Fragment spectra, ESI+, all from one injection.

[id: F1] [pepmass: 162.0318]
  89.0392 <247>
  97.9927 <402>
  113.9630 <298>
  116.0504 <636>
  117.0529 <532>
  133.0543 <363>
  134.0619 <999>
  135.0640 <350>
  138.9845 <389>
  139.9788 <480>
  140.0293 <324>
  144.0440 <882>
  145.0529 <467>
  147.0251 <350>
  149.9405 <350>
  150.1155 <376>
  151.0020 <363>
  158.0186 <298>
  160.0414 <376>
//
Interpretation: Small ions: 89.0392 C7H5+. It comes off at 99 s.

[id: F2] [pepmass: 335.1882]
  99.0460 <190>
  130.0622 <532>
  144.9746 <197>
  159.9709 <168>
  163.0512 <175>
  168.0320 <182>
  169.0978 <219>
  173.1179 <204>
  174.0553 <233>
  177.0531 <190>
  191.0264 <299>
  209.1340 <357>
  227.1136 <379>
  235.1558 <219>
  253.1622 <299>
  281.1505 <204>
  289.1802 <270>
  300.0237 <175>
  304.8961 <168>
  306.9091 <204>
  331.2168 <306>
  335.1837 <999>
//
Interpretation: Best ion formula, uncertain: C19H27O5+. This scan alone may not settle the call. Much of the strong signal is not assigned to this ion. It comes off at 104 s.

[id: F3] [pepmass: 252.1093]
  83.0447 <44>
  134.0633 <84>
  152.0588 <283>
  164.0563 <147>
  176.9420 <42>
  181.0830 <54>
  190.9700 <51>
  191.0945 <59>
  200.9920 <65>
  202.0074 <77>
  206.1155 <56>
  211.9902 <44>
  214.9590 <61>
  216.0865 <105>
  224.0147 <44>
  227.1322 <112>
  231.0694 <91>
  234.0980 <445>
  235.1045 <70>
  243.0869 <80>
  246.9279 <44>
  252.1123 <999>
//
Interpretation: Losses from the precursor: H2O to 234.0980. It comes off at 112 s.

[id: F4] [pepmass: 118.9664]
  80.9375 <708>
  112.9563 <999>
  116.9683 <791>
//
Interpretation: Best ion formula, uncertain: C5HClNa+. It comes off at 517 s.

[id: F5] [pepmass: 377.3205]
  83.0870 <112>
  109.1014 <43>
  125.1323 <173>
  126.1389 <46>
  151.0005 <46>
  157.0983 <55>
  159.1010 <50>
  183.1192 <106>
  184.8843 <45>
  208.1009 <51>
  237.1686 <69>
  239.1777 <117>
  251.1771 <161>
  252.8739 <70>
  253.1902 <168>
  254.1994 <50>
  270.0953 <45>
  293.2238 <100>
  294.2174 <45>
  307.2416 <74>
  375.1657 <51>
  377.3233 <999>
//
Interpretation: Best ion formula, uncertain: C28H41+. This scan alone may not settle the call. It comes off at 531 s.

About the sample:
Source: Homo sapiens
Instrument: impact
Material: feces
Method: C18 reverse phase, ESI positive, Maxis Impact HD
Extract: ethanol-water (9:1)
Time: day 18
Clinical group: healthy
Study: Malawi Legume Study
Accession: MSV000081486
